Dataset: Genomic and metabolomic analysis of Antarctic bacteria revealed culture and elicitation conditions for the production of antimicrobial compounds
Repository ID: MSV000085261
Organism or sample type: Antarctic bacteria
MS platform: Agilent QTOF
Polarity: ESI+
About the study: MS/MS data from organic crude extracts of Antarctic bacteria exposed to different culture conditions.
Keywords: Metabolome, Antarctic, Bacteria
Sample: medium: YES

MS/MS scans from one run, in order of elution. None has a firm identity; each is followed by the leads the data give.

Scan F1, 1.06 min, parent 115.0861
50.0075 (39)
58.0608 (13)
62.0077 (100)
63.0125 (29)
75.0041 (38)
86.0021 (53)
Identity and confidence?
C5H11N2O+; most likely C5H10N2O as [M+H]+. No structure assigned. Some main peaks are unassigned, so the spectrum may be mixed.

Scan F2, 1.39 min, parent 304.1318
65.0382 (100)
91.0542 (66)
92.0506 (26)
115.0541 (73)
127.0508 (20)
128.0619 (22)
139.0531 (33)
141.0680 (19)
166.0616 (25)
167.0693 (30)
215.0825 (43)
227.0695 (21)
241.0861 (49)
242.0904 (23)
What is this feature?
Small ions: 115.0541 C9H7+, 91.0542 C7H7+. Often a marker: 91.0542 (benzyl or tropylium); isomers are possible.

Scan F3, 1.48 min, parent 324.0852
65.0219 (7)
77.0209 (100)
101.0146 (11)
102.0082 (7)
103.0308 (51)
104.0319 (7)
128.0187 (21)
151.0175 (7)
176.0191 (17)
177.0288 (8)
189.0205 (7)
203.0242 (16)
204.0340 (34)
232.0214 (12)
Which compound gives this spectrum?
Tentative composition C18H14NO5+. This ion alone may not settle the call. Some main peaks are unassigned, so the spectrum may be mixed.

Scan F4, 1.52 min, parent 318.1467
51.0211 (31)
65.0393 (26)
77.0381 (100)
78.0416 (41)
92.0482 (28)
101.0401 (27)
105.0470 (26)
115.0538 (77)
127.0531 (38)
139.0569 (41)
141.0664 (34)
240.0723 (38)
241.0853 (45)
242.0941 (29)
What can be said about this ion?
Small ions: 65.0393 C5H5+. Ranked ion formulas (unconfirmed): C13H24N3O4S+, score 0.11.

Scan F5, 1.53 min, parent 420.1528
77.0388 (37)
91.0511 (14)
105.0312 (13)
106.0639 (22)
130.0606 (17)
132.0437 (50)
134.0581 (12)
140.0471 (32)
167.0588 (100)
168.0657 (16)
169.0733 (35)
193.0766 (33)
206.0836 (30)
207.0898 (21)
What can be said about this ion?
Small ions: 77.0388 C6H5+. Ranked ion formulas (unconfirmed): C23H22N3O5+, score 0.16.

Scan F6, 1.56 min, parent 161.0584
50.0143 (10)
51.0227 (100) [C4H3+]
52.0271 (3)
53.0381 (4)
61.0048 (4)
63.0222 (10) [C5H3+ (C5H6O2 lost)]
66.0221 (5)
77.0377 (35) [C6H5+ (C4H4O2 lost)]
78.0393 (9)
80.0506 (8)
89.0382 (5) [C7H5+ (C3H4O2 lost)]
92.0463 (5)
What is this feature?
C10H9O2+; most likely C10H8O2 as [M+H]+. No structure assigned. (p = 0.79).
Structure candidates for C10H8O2 [M+H]+, most likely first: Methylchromone, Cc1coc2ccccc2c1=O: 10%; prop-2-ynyl benzoate, C#CCOC(=O)c1ccccc1: 4%; not listed: 86%

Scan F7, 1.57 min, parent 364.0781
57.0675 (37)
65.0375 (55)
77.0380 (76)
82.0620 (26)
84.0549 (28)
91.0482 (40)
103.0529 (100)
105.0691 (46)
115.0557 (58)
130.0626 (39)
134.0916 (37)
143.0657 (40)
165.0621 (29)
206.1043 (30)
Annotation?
Tentative composition C18H15NNaO6+. This ion alone may not settle the call.

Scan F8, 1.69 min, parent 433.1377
77.0369 (49) [C6H5+]
103.0530 (36) [C8H7+]
105.0325 (47) [C7H5O+]
115.0538 (35) [C9H7+]
130.0637 (100) [C9H8N+]
132.0782 (18)
133.0256 (29) [C3H5N2O4+]
143.0709 (40) [C7H11O3+]
158.0813 (30) [C7H12NO3+]
159.0433 (24) [C10H7O2+]
170.0583 (16) [C11H8NO+]
230.0938 (27) [C17H12N+]
241.0879 (34)
270.0822 (18)
Which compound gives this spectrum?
Tentative composition C24H21N2O6+. (p = 0.68)

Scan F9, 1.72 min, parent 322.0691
51.0224 (56) [C4H3+]
77.0375 (100) [C6H5+]
89.0377 (70) [C7H5+]
101.0372 (62) [C8H5+]
116.0491 (45) [C8H6N+]
121.0266 (16) [C7H5O2+]
128.0487 (38) [C9H6N+]
144.0441 (19) [C9H6NO+]
151.0457 (20)
165.0670 (55)
166.0695 (20)
190.0627 (17)
191.0702 (18)
192.0812 (25) [C14H10N+]
Annotation?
Tentative composition C18H12NO5+. (p = 0.56)

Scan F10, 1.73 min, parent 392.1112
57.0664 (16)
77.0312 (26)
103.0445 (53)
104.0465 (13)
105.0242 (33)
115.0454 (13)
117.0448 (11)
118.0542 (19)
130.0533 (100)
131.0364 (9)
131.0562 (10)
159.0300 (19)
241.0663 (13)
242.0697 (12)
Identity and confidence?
Ranked ion formulas (unconfirmed): C14H22N3O8S+, score 0.09.

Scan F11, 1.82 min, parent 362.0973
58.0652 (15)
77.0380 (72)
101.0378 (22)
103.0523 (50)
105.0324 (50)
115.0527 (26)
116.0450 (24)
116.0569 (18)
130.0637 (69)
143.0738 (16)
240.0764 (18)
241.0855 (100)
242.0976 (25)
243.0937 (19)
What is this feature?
Ranked ion formulas (unconfirmed): C17H20N3O2S2+, score 0.60. Top candidate: [M+H]+ of C17H19N3O2S2. If C17H20N3O2S2+: fragments: 243.0937 C14H15N2S+, 242.0976 C15H16NS+, 240.0764 C13H10N3O2+, 130.0637 C9H8N+, 116.0450 C3H6N3O2+, 115.0527 C9H7+, 105.0324 C7H5O+, 103.0523 C8H7+, 101.0378 C8H5+, 77.0380 C6H5+, 58.0652 C3H8N+.

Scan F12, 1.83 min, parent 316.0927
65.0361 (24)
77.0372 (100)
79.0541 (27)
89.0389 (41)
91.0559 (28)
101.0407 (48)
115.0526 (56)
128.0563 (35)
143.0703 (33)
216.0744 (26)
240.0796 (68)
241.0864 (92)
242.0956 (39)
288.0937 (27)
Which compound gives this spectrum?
Small ions: 89.0389 C7H5+, 79.0541 C6H7+.

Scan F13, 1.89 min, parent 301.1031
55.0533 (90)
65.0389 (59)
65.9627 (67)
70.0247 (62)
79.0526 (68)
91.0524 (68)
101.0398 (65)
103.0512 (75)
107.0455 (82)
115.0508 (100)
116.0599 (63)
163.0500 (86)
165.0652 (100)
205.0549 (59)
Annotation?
Small ions: 65.0389 C5H5+, 55.0533 C4H7+.

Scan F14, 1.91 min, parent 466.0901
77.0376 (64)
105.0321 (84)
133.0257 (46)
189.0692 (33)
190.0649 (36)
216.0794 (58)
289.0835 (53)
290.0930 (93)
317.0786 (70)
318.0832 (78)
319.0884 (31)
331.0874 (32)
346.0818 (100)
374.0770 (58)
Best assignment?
Ranked ion formulas (unconfirmed): C19H20N3O9S+, score 0.33.

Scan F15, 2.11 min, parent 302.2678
56.0496 (52) [C3H6N+]
57.0706 (23) [C4H9+]
58.0647 (100) [C3H8N+]
67.0553 (19) [C5H7+]
70.0660 (47) [C4H8N+]
80.0537 (31)
86.0578 (41)
90.0301 (21)
98.0592 (32) [C5H8NO+]
102.0472 (18)
105.0374 (17)
151.0487 (15)
177.0564 (16)
191.0674 (32)
Best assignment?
Tentative composition C17H36NO3+. (p = 0.57)

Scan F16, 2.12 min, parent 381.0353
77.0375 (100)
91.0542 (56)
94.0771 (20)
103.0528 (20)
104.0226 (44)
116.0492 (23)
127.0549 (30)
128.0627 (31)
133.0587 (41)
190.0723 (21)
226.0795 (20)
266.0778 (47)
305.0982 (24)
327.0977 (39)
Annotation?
Small ions: 116.0492 C8H6N+, 91.0542 C7H7+. Often a marker: 91.0542 (benzyl or tropylium); isomers are possible.

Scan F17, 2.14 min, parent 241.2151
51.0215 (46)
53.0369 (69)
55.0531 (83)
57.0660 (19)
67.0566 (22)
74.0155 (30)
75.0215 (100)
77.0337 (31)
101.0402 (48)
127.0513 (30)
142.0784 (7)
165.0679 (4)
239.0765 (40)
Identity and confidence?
Tentative composition C15H29O2+.

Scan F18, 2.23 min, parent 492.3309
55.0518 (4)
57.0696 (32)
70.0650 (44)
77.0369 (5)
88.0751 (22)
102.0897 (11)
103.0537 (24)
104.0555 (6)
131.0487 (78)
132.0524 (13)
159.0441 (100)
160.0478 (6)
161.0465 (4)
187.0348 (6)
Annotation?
Small ions: 88.0751 C4H10NO+, 70.0650 C4H8N+, 57.0696 C4H9+. Often a marker: 70.0650 (proline immonium); isomers are possible.

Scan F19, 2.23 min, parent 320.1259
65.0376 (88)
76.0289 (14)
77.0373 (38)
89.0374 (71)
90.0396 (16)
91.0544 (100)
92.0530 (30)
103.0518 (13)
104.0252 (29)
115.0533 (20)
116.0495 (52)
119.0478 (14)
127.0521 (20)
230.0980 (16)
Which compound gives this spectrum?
Small ions: 116.0495 C8H6N+, 91.0544 C7H7+. Often a marker: 91.0544 (benzyl or tropylium); isomers are possible. Ranked ion formulas (unconfirmed): C12H22N3O5S+, score 0.09.

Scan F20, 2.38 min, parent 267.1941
53.0398 (34) [C4H5+]
55.0540 (76) [C4H7+]
57.0311 (21)
57.0689 (39) [C4H9+]
65.0387 (18) [C5H5+]
66.0439 (11)
67.0562 (53)
77.0379 (100) [C6H5+]
78.0456 (26)
82.0719 (18)
91.0560 (14)
101.0360 (17)
115.0515 (11)
132.0584 (28)
Best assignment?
Tentative composition C16H27O3+. A better scan would help confirm this. (p = 0.80)

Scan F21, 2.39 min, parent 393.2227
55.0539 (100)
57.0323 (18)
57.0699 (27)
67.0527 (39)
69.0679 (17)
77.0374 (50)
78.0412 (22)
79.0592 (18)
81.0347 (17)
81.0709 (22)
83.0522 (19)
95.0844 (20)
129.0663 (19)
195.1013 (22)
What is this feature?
Small ions: 81.0709 C6H9+, 81.0347 C5H5O+, 57.0699 C4H9+, 57.0323 C3H5O+, 55.0539 C4H7+.

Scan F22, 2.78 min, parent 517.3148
55.0538 (11) [C4H7+]
57.0338 (3)
57.0694 (54) [C4H9+]
67.0552 (5) [C5H7+]
68.0550 (3)
71.0858 (8) [C5H11+]
77.0379 (6) [C6H5+]
81.0688 (5)
103.0537 (56) [C8H7+]
105.0332 (5) [C7H5O+]
131.0483 (100) [C9H7O+]
132.0519 (11)
159.0443 (60) [C10H7O2+]
160.0437 (11)
What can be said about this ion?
Tentative composition C28H46NaO7+. This ion alone may not settle the call. (p = 0.65)

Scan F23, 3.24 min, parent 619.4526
55.0547 (57) [C4H7+]
57.0687 (90) [C4H9+]
69.0698 (13) [C5H9+]
71.0854 (36) [C5H11+]
81.0680 (29)
83.0466 (31) [C3H8NaO+]
83.0839 (39) [C6H11+]
84.0860 (13)
85.0614 (13)
87.0434 (15) [C4H7O2+]
95.0836 (100)
109.0984 (13)
125.1301 (12)
169.1496 (18)
Annotation?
Tentative composition C35H64NaO7+.
